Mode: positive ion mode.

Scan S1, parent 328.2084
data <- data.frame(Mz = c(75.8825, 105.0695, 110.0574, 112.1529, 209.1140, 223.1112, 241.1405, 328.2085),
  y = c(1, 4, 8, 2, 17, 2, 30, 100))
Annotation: Best ion formula, uncertain: C15H31NNaO5+. Retention time: 320 s.
Peaks: m/z 105.0695 C8H9+; m/z 110.0574 C4H9NNaO+; m/z 209.1140 C10H18NaO3+ loss of C5H13NO2; m/z 241.1405 C11H22NaO4+ loss of C4H9NO; m/z 328.2085 C15H31NNaO5+ precursor

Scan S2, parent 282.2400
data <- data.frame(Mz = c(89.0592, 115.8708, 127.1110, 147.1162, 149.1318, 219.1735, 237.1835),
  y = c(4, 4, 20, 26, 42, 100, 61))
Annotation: Likely formula C17H28O2 ([M+NH4]+, ion C17H32NO2+). Retention time: 566 s.
Peaks: m/z 127.1110 C8H15O+ loss of C9H17NO; m/z 147.1162 C11H15+ loss of C6H17NO2; m/z 149.1318 C11H17+ loss of C6H15NO2; m/z 219.1735 C15H23O+ loss of C2H9NO; m/z 237.1835 C15H25O2+ loss of C2H7N

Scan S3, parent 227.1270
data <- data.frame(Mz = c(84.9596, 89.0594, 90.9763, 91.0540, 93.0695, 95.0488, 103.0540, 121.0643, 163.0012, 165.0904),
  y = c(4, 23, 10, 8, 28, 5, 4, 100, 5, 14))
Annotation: Tentatively 2-[2-(2-phenoxyethoxy)ethoxy]ethanol, OCCOCCOCCOc1ccccc1 (C12H18O4, [M+H]+). Class: Phenol ethers. Retention time: 348 s.
Chance of each structure for C12H18O4 [M+H]+: 2-[2-(2-phenoxyethoxy)ethoxy]ethanol, OCCOCCOCCOc1ccccc1 (0.53); something else (0.47)
Peaks: m/z 89.0594 C4H9O2+ loss of C8H10O2; m/z 91.0540 C7H7+ loss of C5H12O4; m/z 93.0695 C7H9+ loss of C5H10O4; m/z 95.0488 C6H7O+ loss of C6H12O3; m/z 121.0643 C8H9O+ loss of C4H10O3; m/z 165.0904 C10H13O2+ loss of C2H6O2

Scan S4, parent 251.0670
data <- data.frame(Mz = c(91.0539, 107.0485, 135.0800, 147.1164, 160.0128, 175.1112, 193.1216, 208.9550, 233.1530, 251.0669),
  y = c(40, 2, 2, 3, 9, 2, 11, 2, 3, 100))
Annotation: Tentatively 5-benzyl-2-hydroxybenzoic acid, O=C(O)c1cc(Cc2ccccc2)ccc1O (C14H12O3, [M+Na]+). Class: Benzene and substituted derivatives. Another ion of the same compound would help confirm this. Retention time: 505 s.
Peaks: m/z 91.0539 C7H7+ loss of C7H5NaO3; m/z 107.0485 C7H7O+ loss of C7H5NaO2; m/z 160.0128 C7H5NaO3+•; m/z 251.0669 C14H12NaO3+ precursor

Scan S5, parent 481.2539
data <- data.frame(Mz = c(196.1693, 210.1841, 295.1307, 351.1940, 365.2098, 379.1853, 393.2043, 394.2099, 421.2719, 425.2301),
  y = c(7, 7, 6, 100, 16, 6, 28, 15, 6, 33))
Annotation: Likely formula C27H38O6 ([M+Na]+, ion C27H38NaO6+). Another ion of the same compound would help confirm this. Retention time: 636 s.
Peaks: m/z 295.1307 C19H19O3+ loss of C8H19NaO3; m/z 351.1940 C23H27O3+ loss of C4H11NaO3; m/z 365.2098 C24H29O3+ loss of C3H9NaO3; m/z 379.1853 C22H28NaO4+ loss of C5H10O2; m/z 393.2043 C25H29O4+ loss of C2H9NaO2; m/z 394.2099 C23H31NaO4+•; m/z 425.2301 C26H33O5+ loss of CH5NaO

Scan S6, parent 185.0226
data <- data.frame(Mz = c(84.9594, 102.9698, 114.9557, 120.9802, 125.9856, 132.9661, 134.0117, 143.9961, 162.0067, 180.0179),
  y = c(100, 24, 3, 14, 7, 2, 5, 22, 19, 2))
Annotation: Reads as calcium adduct ion (CaC5H9N2O3+). Retention time: 284 s.

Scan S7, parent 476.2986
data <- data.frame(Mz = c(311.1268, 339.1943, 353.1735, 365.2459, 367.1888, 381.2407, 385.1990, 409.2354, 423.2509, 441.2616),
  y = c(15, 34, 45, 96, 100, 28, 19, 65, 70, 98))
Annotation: Likely formula C27H38O6 ([M+NH4]+, ion C27H42NO6+). Retention time: 635 s.
Peaks: m/z 365.2459 C25H33O2+ loss of C2H9NO4; m/z 381.2407 C25H33O3+ loss of C2H9NO3; m/z 409.2354 C26H33O4+ loss of CH9NO2; m/z 423.2509 C27H35O4+ loss of 2 H2O + NH3; m/z 441.2616 C27H37O5+ loss of H2O + NH3

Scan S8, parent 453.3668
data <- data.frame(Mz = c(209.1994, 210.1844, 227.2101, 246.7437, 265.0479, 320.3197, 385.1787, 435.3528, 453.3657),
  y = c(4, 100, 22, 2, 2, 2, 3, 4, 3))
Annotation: Best ion formula, uncertain: C26H49N2O4+. Retention time: 564 s.
Peaks: m/z 209.1994 C13H25N2+; m/z 210.1844 C13H24NO+; m/z 227.2101 C13H27N2O+; m/z 453.3657 C26H49N2O4+ precursor

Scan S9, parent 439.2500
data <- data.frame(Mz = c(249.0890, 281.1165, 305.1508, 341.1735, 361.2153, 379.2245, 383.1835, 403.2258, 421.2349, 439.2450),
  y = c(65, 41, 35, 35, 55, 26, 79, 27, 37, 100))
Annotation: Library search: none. No confident formula. Retention time: 647 s.

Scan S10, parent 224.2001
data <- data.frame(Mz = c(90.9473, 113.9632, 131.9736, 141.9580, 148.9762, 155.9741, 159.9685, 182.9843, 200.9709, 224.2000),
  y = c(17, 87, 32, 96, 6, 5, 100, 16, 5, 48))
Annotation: Ion formula C14H26NO+; adduct and structure open. Another ion of the same compound would help confirm this. Much of the strong signal is not assigned to this ion. Retention time: 593 s.

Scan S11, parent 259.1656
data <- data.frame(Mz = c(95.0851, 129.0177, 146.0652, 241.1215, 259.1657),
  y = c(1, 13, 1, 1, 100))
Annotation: Ion formula C15H24NaO2+; adduct and structure open. Another ion of the same compound would help confirm this. Retention time: 574 s.

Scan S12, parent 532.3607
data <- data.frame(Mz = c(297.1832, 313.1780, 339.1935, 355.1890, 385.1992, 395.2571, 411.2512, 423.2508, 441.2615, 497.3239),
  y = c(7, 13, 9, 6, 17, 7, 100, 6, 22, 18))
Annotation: Best ion formula, uncertain: C31H50NO6+. Another ion of the same compound would help confirm this. Much of the strong signal is not assigned to this ion. Retention time: 650 s.

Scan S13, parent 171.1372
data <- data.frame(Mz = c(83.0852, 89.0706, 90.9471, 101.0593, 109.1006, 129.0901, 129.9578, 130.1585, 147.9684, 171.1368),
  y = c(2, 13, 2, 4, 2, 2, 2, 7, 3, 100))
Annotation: Likely formula C10H18O2 ([M+H]+, ion C10H19O2+). Retention time: 615 s.

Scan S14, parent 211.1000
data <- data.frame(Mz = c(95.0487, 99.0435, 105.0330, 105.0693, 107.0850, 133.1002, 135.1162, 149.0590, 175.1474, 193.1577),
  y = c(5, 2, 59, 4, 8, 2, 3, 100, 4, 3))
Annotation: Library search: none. No confident formula. Fragments with one fitting formula: 107.0850 C8H11+. Retention time: 342 s.

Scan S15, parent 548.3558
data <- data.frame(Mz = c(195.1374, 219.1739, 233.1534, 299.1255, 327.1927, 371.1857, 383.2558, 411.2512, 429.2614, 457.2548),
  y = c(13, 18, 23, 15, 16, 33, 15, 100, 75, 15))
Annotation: Best ion formula, uncertain: C31H50NO7+. Retention time: 636 s.
Peaks: m/z 195.1374 C12H19O2+; m/z 219.1739 C15H23O+; m/z 233.1534 C15H21O2+; m/z 299.1255 C18H19O4+; m/z 383.2558 C25H35O3+ loss of C6H15NO4; m/z 429.2614 C26H37O5+ loss of C5H13NO2

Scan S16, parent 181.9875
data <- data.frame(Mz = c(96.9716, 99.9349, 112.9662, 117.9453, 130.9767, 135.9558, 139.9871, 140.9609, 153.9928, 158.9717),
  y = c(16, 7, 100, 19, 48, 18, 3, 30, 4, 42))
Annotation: Reads as inorganic or metal-containing ion. Retention time: 388 s.

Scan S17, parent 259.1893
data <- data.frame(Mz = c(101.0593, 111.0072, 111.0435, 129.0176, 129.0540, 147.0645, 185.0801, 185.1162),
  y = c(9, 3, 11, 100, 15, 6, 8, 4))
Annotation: Likely formula C14H26O4 ([M+H]+, ion C14H27O4+). Retention time: 630 s.

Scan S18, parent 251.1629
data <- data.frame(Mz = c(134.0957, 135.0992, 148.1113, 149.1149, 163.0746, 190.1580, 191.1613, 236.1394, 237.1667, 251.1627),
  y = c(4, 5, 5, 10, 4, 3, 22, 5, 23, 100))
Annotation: Ion formula C15H23O3+; adduct and structure open. This scan alone may not settle the call. Retention time: 607 s.

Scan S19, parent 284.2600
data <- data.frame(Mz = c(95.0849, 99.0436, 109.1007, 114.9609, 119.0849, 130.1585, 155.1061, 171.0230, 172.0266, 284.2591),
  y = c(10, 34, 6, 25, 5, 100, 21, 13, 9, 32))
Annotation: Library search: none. No confident formula. Retention time: 631 s.

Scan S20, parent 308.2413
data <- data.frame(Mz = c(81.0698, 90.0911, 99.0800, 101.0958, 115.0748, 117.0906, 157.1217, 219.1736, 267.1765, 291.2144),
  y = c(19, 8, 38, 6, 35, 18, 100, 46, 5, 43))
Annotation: Likely formula C15H30O5 ([M+NH4]+, ion C15H34NO5+). Retention time: 441 s.
Peaks: m/z 81.0698 C6H9+; m/z 99.0800 C6H11O+; m/z 101.0958 C6H13O+; m/z 115.0748 C6H11O2+ loss of C9H23NO3; m/z 117.0906 C6H13O2+ loss of C9H21NO3; m/z 157.1217 C9H17O2+ loss of C6H17NO3; m/z 219.1736 C15H23O+ loss of H11NO4; m/z 291.2144 C15H31O5+ loss of NH3

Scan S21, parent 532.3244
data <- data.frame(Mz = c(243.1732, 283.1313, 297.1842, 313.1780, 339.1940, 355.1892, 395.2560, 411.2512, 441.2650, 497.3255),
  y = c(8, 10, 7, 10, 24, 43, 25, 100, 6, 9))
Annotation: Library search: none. Formula candidates: C30H46NO7+ (86% of fragment height). If C30H46NO7+: assigned ions: 411.2512 C26H35O4+, 395.2560 C26H35O3+, 355.1892 C22H27O4+, 339.1940 C22H27O3+, 313.1780 C20H25O3+, 297.1842 C20H25O2+, 283.1313 C18H19O3+, 243.1732 C17H23O+. Retention time: 639 s.

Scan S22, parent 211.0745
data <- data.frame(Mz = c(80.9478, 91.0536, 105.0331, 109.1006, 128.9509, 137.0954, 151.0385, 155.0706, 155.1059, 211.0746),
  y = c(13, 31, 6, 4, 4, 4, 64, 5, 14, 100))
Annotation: Best ion formula, uncertain: C14H11O2+. Retention time: 507 s.

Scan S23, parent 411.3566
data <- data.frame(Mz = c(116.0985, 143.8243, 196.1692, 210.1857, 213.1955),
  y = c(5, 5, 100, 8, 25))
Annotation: Best ion formula, uncertain: C24H47N2O3+. Retention time: 571 s.
Peaks: m/z 196.1692 C12H22NO+; m/z 213.1955 C12H25N2O+ loss of C12H22O2

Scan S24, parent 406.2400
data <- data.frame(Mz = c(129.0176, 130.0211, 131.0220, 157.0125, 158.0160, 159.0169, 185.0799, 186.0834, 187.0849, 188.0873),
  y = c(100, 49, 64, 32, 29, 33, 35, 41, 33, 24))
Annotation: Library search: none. No confident formula. Fragments with one fitting formula: 157.0125 C6H5O5+, 129.0176 C5H5O4+. Retention time: 648 s.

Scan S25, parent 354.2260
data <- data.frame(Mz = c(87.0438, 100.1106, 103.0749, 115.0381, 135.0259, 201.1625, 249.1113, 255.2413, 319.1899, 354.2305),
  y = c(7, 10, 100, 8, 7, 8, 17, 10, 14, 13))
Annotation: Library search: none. Formula candidates: C19H32NO5+ (63% of fragment height). If C19H32NO5+: fragments: 319.1899 C19H27O4+, 201.1625 C15H21+, 115.0381 C5H7O3+, 103.0749 C5H11O2+, 87.0438 C4H7O2+. Precursor loses H2O + NH3 to 319.1899. Retention time: 615 s.

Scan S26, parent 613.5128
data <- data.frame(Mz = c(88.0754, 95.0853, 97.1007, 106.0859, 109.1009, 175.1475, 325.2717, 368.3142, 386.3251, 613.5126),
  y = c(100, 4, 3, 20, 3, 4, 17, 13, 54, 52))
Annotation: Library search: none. Formula candidates: C35H69N2O6+ (100% of fragment height). If C35H69N2O6+: fragment formulas: 386.3251 C22H44NO4+, 368.3142 C22H42NO3+, 325.2717 C20H37O3+, 106.0859 C4H12NO2+, 88.0754 C4H10NO+. Retention time: 601 s.

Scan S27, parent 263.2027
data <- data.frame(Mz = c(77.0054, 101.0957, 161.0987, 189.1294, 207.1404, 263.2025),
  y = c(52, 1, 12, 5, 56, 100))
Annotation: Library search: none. Formula candidates: C14H31O2S+ (100% of fragment height). Precursor loses C4H8 to 207.1404. Retention time: 612 s.

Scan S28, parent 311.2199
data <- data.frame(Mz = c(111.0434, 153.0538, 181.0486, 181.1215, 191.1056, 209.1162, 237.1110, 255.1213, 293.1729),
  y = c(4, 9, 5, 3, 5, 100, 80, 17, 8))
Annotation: Best ion formula, uncertain: C18H31O4+. This spectrum alone may not be enough to confirm it. Retention time: 641 s.
Peaks: m/z 111.0434 C6H7O2+; m/z 153.0538 C8H9O3+ loss of C10H22O; m/z 209.1162 C12H17O3+ loss of C6H14O

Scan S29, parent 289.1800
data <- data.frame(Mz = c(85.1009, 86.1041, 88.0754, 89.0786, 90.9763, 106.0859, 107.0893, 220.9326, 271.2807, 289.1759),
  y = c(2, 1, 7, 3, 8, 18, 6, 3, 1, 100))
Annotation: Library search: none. No confident formula. Fragments with one fitting formula: 88.0754 C4H10NO+, 85.1009 C6H13+. Retention time: 534 s.

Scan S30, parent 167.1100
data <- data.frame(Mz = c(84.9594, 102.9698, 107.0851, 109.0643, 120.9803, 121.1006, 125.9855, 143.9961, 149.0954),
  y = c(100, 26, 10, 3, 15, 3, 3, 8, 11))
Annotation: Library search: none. No confident formula. Retention time: 268 s.

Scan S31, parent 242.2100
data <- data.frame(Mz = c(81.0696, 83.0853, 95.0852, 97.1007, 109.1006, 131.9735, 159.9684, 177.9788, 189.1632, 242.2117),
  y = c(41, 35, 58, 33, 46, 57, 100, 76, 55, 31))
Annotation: Ion formula C14H28NO2+; adduct and structure open. Retention time: 588 s.
Peaks: m/z 81.0696 C6H9+ loss of C8H19NO2; m/z 83.0853 C6H11+ loss of C8H17NO2; m/z 95.0852 C7H11+ loss of C7H17NO2; m/z 97.1007 C7H13+ loss of C7H15NO2; m/z 109.1006 C8H13+ loss of C6H15NO2; m/z 189.1632 C14H21+ loss of 2 H2O + NH3; m/z 242.2117 C14H28NO2+ precursor

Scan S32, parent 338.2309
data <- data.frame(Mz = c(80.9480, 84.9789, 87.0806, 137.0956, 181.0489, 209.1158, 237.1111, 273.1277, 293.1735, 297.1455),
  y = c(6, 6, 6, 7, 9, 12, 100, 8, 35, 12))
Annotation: Best ion formula, uncertain: C19H32NO4+. Retention time: 604 s.
Peaks: m/z 87.0806 C5H11O+; m/z 137.0956 C9H13O+; m/z 181.0489 C9H9O4+ loss of C10H23N; m/z 209.1158 C12H17O3+ loss of C7H15NO; m/z 237.1111 C13H17O4+ loss of C6H15N; m/z 293.1735 C17H25O4+ loss of C2H7N

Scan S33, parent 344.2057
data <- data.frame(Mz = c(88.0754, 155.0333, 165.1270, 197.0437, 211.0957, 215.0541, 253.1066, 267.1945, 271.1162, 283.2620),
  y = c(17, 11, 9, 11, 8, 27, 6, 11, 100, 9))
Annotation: Best ion formula, uncertain: C17H30NO6+. Retention time: 570 s.
Peaks: m/z 88.0754 C4H10NO+; m/z 155.0333 C7H7O4+ loss of C10H23NO2; m/z 165.1270 C11H17O+ loss of C6H13NO5; m/z 211.0957 C11H15O4+ loss of C6H15NO2; m/z 215.0541 C9H11O6+ loss of C8H19N; m/z 267.1945 C16H27O3+ loss of CH3NO3; m/z 271.1162 C13H19O6+ loss of C4H11N

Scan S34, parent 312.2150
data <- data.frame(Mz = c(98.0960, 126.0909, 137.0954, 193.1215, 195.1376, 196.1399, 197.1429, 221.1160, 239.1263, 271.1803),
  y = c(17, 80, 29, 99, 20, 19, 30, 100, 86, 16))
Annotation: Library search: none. Formula candidates: C17H30NO4+ (54% of fragment height). Fragments with one fitting formula: 137.0954 C9H13O+, 126.0909 C7H12NO+, 98.0960 C6H12N+. Retention time: 587 s.

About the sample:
Instrument: Q Exactive
Study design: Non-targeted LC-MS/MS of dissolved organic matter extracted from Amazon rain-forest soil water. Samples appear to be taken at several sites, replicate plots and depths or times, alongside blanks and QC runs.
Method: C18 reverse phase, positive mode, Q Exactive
Run type: blank
Project: Soil DOM
MassIVE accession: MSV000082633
